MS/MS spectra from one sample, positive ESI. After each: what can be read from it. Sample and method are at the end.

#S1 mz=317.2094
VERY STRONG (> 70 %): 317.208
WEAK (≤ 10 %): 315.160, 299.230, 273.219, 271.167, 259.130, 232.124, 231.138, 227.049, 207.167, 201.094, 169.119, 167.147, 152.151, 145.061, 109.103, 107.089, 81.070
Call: Best ion formula, uncertain: C18H30NaO3+. A better scan would help confirm this. Eluted at 352 s.

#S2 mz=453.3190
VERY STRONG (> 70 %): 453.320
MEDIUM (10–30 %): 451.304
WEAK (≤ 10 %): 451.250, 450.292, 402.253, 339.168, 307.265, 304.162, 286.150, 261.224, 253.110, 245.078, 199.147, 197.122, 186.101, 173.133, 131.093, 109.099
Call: Best ion formula, uncertain: C24H46NaO6+. Eluted at 357 s.

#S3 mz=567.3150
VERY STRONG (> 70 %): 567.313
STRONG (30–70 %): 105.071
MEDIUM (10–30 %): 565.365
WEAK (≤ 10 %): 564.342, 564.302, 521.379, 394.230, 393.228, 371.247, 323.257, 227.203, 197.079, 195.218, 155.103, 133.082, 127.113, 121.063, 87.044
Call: Best ion formula, uncertain: C28H48NaO10+. Another ion of the same compound would help confirm this. Eluted at 358 s.

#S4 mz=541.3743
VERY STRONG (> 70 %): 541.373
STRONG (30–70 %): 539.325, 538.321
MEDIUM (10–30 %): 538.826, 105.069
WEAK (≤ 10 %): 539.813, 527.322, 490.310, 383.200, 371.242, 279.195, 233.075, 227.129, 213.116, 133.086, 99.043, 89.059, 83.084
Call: Small ions: 133.086 C6H13O3+, 105.069 C8H9+, 89.059 C4H9O2+. No confident formula. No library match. Eluted at 358 s.

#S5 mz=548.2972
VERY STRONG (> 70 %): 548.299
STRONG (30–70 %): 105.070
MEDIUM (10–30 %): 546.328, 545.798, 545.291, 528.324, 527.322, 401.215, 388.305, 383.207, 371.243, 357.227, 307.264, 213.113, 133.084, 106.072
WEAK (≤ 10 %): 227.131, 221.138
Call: Small ions: 105.070 C8H9+. No confident formula. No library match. Eluted at 359 s.

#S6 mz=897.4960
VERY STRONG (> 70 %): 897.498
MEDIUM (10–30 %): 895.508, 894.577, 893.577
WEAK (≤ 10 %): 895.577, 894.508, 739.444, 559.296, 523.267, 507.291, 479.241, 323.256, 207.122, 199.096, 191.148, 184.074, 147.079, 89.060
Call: Best ion formula, uncertain: C48H74NaO14+. A better scan would help confirm this. Eluted at 359 s.

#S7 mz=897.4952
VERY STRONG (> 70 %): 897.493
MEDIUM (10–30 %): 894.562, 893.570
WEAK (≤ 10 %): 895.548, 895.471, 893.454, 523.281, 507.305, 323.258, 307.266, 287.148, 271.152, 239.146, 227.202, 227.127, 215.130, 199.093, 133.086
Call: Best ion formula, uncertain: C48H74NaO14+. A better scan would help confirm this. Eluted at 359 s.

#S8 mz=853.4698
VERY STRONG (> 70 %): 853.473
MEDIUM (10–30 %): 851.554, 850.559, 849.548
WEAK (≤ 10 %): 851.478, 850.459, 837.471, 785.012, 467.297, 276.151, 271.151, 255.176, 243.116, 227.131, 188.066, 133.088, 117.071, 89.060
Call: Small ions: 89.060 C4H9O2+. No confident formula. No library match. Eluted at 359 s.

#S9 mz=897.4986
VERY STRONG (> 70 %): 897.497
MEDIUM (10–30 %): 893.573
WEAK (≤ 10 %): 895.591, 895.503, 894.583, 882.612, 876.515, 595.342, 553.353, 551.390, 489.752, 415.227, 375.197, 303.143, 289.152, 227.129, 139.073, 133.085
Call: Best ion formula, uncertain: C48H74NaO14+. A better scan would help confirm this. Eluted at 360 s.

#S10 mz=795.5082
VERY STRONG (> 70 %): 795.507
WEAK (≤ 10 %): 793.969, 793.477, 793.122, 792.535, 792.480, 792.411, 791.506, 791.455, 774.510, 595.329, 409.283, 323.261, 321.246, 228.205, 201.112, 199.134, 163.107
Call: Composition C38H76NaO15+; not identified further. Another ion of the same compound would help confirm this. Eluted at 364 s.

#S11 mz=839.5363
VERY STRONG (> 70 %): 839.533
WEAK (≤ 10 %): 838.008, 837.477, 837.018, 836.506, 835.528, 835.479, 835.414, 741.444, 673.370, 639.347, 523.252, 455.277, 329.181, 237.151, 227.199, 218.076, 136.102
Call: Best ion formula, uncertain: C40H80NaO16+. Another ion of the same compound would help confirm this. Eluted at 364 s.

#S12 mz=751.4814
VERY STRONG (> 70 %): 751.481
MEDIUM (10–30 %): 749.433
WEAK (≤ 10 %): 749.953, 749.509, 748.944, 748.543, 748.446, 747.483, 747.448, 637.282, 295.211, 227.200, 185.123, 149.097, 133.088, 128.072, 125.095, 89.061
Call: Best ion formula, uncertain: C36H72NaO14+. A better scan would help confirm this. Eluted at 364 s.

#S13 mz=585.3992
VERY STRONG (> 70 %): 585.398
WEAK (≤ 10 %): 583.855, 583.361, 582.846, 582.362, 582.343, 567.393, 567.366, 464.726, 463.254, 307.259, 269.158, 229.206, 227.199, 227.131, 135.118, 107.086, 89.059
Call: Small ions: 107.086 C8H11+, 89.059 C4H9O2+. No confident formula. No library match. Eluted at 364 s.

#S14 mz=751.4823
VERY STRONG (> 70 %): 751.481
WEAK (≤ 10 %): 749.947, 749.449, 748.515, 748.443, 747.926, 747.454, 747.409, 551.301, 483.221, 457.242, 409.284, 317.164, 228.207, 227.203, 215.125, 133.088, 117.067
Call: Best ion formula, uncertain: C36H72NaO14+. A better scan would help confirm this. Eluted at 365 s.

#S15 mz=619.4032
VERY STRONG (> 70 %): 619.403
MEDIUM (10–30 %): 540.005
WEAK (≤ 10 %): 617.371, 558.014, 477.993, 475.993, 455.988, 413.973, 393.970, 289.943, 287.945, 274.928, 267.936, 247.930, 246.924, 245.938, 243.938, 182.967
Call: Best ion formula, uncertain: C30H60NaO11+. A better scan would help confirm this. Eluted at 366 s.
